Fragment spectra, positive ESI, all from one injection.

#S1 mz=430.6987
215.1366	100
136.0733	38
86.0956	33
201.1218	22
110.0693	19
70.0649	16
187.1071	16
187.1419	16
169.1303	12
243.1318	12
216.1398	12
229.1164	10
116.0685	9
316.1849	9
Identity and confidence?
Low-mass fragments fit 116.0685 C5H10NO2+, 86.0956 C5H12N+, 70.0649 C4H8N+. It comes off at 2.6 min.

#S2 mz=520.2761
203.1006	100	C8H15N2O4+
120.0791	85
143.1166	45	C7H15N2O+
136.0737	37	C8H10NO+
171.1094	23
230.1130	21
243.1319	21	C11H19N2O4+
229.1519	20	C11H21N2O3+
86.0956	20	C5H12N+
197.1280	19	C10H17N2O2+
110.0692	19	C5H8N3+
244.1624	18	C11H22N3O3+
215.1369	18	C10H19N2O3+
159.0902	17	C10H11N2+
What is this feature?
Likely formula C25H37N5O7 ([M+H]+, ion C25H38N5O7+). Class: Polypeptides. A better scan would help confirm this. It comes off at 3.1 min.

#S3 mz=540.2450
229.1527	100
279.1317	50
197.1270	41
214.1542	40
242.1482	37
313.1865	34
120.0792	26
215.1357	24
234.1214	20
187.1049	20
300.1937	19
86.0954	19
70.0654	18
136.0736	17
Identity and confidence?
Low-mass fragments fit 86.0954 C5H12N+, 70.0654 C4H8N+. It comes off at 3.3 min.

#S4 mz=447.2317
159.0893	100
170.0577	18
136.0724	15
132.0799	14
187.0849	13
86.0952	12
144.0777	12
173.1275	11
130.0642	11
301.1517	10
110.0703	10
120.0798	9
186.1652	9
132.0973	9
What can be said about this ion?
Low-mass fragments fit 132.0799 C9H10N+, 130.0642 C9H8N+, 86.0952 C5H12N+. It comes off at 3.6 min.

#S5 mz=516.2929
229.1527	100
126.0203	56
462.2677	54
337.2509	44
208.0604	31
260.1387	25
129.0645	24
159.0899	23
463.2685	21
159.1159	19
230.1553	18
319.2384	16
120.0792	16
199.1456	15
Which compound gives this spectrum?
Low-mass fragments fit 159.1159 C12H15+, 159.0899 C10H11N2+. It comes off at 3.7 min.

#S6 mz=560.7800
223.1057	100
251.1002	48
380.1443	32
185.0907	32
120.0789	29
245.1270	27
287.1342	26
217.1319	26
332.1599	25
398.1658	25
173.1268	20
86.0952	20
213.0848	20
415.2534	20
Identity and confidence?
Low-mass fragments fit 86.0952 C5H12N+. It comes off at 3.8 min.

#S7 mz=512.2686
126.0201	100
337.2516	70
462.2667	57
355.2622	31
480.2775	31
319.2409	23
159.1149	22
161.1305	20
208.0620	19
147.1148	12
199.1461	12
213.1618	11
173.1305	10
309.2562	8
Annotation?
Low-mass fragments fit 173.1305 C13H17+, 161.1305 C12H17+, 159.1149 C12H15+. It comes off at 3.9 min.

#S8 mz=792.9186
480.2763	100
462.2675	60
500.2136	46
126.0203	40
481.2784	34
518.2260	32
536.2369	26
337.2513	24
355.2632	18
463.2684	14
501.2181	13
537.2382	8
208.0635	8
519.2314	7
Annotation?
Not annotated. It comes off at 4.0 min.

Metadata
Organism: Mus musculus
MS platform: impact
Method: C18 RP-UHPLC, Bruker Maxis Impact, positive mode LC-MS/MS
Keywords: GNPS, Metabolomics, mus musculus
